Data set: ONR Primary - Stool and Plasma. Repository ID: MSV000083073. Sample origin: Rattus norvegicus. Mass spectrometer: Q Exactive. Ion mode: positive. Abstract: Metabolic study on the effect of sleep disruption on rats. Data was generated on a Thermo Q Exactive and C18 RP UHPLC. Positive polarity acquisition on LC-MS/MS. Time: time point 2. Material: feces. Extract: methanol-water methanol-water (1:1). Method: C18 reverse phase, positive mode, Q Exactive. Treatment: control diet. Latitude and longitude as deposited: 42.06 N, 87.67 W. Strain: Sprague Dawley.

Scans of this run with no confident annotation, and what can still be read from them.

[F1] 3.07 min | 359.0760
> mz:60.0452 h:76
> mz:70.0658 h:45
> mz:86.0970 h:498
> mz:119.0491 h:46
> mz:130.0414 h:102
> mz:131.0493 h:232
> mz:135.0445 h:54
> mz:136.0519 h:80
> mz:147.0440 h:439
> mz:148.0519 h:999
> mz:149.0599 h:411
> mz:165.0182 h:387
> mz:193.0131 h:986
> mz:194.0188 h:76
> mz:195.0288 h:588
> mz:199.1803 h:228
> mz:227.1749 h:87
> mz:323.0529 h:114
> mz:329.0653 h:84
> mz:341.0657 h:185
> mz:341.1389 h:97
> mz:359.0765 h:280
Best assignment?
Mass differences fit H2O to 341.0657. By mass alone: 165.0182 C8H5O4+, 86.0970 C5H12N+.

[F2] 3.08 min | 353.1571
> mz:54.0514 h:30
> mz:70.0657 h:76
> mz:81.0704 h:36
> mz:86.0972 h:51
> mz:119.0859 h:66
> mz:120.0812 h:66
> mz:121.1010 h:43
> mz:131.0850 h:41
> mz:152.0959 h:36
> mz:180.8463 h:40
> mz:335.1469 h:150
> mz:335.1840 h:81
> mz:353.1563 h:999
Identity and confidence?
Mass differences fit H2O to 335.1469. By mass alone: 121.1010 C9H13+, 120.0812 C8H10N+, 119.0859 C9H11+, 81.0704 C6H9+, 70.0657 C4H8N+.

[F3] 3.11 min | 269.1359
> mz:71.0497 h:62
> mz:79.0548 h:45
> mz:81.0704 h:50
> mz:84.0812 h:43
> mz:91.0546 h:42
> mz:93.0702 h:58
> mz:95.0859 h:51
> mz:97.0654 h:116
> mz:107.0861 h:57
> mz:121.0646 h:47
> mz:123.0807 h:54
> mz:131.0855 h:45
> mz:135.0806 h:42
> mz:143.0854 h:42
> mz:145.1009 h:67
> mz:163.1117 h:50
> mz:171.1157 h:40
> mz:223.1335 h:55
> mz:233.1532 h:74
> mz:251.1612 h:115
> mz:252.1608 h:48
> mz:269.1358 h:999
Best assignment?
By mass alone: 143.0854 C11H11+, 131.0855 C10H11+, 107.0861 C8H11+, 97.0654 C6H9O+, 95.0859 C7H11+, 93.0702 C7H9+, 91.0546 C7H7+, 84.0812 C5H10N+, 81.0704 C6H9+, 79.0548 C6H7+, 71.0497 C4H7O+.

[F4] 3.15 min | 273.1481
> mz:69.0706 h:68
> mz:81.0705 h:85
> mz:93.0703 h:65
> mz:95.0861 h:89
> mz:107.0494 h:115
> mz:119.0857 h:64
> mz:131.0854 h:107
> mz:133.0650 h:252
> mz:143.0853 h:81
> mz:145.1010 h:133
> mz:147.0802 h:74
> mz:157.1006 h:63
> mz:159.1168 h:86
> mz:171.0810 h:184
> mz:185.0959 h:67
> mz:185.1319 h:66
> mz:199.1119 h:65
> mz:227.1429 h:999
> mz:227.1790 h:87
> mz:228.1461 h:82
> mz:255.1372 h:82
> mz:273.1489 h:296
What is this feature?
Likely formula C17H20O3 ([M+H]+, ion C17H21O3+).
Structure candidates for C17H20O3 [M+H]+, most likely first: 12% CC1(C(=O)O)CCCC2(C)c3ccccc3C(=O)CC12 | 11% CC12CCC3c4ccc(O)cc4CCC3C1COC2=O | 77% none of these
Peak assignments: 69.0706 = C5H9+ | 81.0705 = C6H9+ | 93.0703 = C7H9+ | 95.0861 = C7H11+ | 107.0494 = C7H7O+ | 119.0857 = C9H11+ | 131.0854 = C10H11+ | 133.0650 = C9H9O+ | 143.0853 = C11H11+ | 145.1010 = C11H13+ | 147.0802 = C10H11O+ | 157.1006 = C12H13+ | 159.1168 = C12H15+ | 171.0810 = C12H11O+ | 185.0959 = C13H13O+ (loss of C4H8O2) | 199.1119 = C14H15O+ (loss of C3H6O2) | 227.1429 = C16H19O+ (loss of CH2O2) | 273.1489 = C17H21O3+ precursor

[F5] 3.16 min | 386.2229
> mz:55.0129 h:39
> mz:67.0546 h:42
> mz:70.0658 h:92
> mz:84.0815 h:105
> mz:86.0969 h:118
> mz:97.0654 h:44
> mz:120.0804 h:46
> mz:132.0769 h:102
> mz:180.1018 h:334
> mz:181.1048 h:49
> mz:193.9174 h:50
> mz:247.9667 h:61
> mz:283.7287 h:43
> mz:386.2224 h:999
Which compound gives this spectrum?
By mass alone: 97.0654 C6H9O+, 86.0969 C5H12N+, 70.0658 C4H8N+, 67.0546 C5H7+.

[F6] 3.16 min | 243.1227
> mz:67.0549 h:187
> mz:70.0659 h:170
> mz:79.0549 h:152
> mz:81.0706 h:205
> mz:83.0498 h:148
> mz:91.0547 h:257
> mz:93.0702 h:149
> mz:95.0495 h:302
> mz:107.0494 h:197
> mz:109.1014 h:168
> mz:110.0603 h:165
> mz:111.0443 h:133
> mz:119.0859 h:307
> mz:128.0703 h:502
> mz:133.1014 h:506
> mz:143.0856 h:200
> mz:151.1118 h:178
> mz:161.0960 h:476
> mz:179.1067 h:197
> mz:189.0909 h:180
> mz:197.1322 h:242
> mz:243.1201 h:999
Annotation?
Mass differences fit 3 H2O to 189.0909, CH2O2 + H2O to 179.1067, C6H10O5 to 81.0706. By mass alone: 151.1118 C10H15O+, 133.1014 C10H13+, 119.0859 C9H11+, 111.0443 C6H7O2+, 110.0603 C6H8NO+, 109.1014 C8H13+, 107.0494 C7H7O+, 95.0495 C6H7O+, 93.0702 C7H9+, 91.0547 C7H7+, 83.0498 C5H7O+, 79.0549 C6H7+.

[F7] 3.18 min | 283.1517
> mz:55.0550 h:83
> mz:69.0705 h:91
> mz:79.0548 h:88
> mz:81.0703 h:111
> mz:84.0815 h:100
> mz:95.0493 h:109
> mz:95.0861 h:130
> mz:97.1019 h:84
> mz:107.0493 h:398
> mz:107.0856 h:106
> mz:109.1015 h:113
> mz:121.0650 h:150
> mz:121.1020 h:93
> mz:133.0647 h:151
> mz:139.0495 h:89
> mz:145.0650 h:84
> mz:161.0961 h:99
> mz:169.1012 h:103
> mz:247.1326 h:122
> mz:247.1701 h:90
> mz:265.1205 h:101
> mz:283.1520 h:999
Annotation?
By mass alone: 169.1012 C13H13+, 109.1015 C8H13+, 107.0856 C8H11+, 95.0861 C7H11+, 81.0703 C6H9+, 79.0548 C6H7+, 69.0705 C5H9+.

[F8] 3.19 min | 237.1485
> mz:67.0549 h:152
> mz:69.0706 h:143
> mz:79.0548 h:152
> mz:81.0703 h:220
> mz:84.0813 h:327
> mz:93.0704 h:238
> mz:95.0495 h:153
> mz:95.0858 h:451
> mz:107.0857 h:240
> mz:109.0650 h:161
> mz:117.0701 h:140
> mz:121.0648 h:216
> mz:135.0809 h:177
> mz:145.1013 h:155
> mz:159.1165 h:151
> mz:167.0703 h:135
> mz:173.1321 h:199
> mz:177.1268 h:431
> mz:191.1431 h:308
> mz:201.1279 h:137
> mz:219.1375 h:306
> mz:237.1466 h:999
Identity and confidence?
Mass differences fit H2O to 219.1375, CH2O2 to 191.1431, C2H4O2 to 177.1268, CH2O2 + H2O to 173.1321. By mass alone: 145.1013 C11H13+, 135.0809 C9H11O+, 121.0648 C8H9O+, 117.0701 C9H9+, 109.0650 C7H9O+, 107.0857 C8H11+, 95.0858 C7H11+, 95.0495 C6H7O+, 93.0704 C7H9+, 84.0813 C5H10N+, 81.0703 C6H9+, 79.0548 C6H7+.
